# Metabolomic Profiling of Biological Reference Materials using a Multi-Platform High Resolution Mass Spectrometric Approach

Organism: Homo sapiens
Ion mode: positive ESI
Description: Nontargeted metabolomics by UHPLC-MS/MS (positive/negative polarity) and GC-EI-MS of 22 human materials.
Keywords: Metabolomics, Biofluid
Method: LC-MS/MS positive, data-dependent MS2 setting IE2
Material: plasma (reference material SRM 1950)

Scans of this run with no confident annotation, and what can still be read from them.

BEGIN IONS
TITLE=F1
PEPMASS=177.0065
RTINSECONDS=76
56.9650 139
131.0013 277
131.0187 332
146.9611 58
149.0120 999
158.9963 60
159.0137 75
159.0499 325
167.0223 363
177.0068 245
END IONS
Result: Losses from the precursor: CO to 149.0120, CH2O2 to 131.0013. Formula: undetermined. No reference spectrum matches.

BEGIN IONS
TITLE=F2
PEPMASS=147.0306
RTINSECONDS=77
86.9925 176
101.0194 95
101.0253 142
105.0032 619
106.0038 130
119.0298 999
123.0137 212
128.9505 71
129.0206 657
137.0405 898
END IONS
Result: Losses from the precursor: H2O to 129.0206, CH2O2 to 101.0253. Formula: undetermined. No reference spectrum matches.

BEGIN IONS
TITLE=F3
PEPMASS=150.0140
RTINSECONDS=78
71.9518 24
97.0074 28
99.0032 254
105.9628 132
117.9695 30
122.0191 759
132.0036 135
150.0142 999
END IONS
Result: Losses from the precursor: H2O to 132.0036, CO to 122.0191. Formula: undetermined. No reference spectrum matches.

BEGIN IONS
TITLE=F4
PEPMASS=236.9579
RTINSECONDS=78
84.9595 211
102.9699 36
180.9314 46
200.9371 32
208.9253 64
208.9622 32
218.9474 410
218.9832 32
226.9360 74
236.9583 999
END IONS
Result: Likely inorganic or metal-containing ion.

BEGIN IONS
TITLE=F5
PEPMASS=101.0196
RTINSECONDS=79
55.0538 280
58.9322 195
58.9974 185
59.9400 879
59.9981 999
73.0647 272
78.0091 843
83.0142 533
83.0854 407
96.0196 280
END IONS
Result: Formula: undetermined. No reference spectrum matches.

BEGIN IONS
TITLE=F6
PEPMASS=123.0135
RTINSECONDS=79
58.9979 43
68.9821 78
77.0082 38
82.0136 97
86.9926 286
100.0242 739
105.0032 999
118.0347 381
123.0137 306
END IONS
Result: Losses from the precursor: H2O to 105.0032, 2 H2O to 86.9926. Formula: undetermined. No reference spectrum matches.

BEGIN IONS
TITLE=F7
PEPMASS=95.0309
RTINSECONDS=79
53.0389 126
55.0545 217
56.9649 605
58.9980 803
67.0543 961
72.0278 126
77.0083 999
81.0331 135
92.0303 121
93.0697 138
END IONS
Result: Formula: undetermined. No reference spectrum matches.

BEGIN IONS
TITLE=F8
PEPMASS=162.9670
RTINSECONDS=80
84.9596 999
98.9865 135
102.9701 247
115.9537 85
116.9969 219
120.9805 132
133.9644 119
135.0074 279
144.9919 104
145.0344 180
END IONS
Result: Likely inorganic or metal-containing ion.

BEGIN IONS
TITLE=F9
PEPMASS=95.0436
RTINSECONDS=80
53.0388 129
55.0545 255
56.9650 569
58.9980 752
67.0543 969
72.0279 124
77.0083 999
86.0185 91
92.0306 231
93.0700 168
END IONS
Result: Formula: undetermined. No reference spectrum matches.

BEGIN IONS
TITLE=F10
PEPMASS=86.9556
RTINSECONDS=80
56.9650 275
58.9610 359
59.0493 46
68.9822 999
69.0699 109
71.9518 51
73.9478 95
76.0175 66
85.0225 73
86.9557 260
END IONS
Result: Likely inorganic or metal-containing ion.

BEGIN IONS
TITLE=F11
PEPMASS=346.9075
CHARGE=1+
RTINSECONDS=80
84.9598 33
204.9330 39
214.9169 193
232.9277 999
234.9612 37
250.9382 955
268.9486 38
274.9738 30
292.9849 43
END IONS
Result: Likely inorganic or metal-containing ion.

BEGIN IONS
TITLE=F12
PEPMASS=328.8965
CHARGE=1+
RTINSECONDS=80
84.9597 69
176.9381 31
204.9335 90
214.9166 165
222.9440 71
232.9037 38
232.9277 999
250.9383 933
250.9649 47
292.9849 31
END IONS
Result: Likely inorganic or metal-containing ion.

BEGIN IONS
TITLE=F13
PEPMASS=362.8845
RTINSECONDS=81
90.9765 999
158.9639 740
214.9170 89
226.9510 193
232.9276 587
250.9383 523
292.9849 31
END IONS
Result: Likely inorganic or metal-containing ion.

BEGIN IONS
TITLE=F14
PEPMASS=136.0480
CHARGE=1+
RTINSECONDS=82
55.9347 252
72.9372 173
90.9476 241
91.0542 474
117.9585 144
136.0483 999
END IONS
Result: Likely inorganic or metal-containing ion. A better scan would help confirm this.

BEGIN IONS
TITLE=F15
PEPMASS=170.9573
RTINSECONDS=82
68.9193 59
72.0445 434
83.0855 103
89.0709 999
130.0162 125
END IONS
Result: Formula: undetermined. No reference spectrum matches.

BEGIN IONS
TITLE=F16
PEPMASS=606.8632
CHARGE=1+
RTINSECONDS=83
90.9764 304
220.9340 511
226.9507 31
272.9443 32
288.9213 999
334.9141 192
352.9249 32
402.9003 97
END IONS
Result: Likely inorganic or metal-containing ion.

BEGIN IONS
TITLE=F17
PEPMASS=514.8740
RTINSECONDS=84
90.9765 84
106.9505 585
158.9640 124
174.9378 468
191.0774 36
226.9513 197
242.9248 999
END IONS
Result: Likely inorganic or metal-containing ion.

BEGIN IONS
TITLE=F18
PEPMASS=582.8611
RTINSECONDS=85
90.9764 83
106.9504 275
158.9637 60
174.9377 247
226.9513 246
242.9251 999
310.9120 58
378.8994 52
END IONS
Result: Likely inorganic or metal-containing ion.

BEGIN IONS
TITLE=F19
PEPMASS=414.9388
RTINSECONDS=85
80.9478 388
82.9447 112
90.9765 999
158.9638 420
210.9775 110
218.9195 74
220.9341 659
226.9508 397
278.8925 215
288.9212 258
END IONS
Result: Likely inorganic or metal-containing ion.

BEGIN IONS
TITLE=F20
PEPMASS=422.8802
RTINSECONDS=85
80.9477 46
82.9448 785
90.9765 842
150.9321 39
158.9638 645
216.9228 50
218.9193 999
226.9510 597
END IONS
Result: Likely inorganic or metal-containing ion.

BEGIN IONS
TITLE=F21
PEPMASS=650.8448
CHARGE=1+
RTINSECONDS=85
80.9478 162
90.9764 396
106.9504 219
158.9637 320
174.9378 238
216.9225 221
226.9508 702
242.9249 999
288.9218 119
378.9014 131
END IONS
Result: Likely inorganic or metal-containing ion.

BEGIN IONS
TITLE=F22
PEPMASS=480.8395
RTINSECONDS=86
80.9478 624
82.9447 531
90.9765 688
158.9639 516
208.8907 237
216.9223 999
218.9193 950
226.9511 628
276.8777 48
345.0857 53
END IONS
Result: Likely inorganic or metal-containing ion.

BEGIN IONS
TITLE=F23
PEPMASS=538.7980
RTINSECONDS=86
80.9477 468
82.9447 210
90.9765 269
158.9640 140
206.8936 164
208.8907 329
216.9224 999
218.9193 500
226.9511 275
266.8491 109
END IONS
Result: Likely inorganic or metal-containing ion.

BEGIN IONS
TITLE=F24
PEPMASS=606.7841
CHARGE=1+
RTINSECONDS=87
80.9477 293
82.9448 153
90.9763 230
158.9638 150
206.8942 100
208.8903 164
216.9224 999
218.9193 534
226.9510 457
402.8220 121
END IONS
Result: Likely inorganic or metal-containing ion.

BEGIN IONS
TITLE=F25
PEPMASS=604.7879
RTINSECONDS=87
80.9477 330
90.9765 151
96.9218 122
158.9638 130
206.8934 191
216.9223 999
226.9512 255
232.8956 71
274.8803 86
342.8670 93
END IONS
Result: Likely inorganic or metal-containing ion.

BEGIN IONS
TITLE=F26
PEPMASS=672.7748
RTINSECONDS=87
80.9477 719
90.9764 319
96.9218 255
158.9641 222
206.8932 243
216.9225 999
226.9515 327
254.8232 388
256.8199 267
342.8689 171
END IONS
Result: Likely inorganic or metal-containing ion.

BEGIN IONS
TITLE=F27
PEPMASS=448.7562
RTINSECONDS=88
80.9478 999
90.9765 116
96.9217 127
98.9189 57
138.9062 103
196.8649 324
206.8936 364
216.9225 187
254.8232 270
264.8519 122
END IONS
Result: Likely inorganic or metal-containing ion.

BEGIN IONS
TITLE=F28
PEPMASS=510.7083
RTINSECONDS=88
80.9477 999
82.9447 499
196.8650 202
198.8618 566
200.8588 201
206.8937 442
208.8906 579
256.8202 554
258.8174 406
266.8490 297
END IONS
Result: Likely inorganic or metal-containing ion.

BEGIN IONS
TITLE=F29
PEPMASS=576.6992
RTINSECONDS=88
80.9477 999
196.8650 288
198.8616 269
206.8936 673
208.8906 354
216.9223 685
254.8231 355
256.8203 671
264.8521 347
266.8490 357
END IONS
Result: Likely inorganic or metal-containing ion.

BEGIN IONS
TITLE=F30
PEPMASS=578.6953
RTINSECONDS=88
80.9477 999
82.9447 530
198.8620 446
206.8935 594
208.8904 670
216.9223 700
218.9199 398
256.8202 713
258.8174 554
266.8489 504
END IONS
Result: Likely inorganic or metal-containing ion.
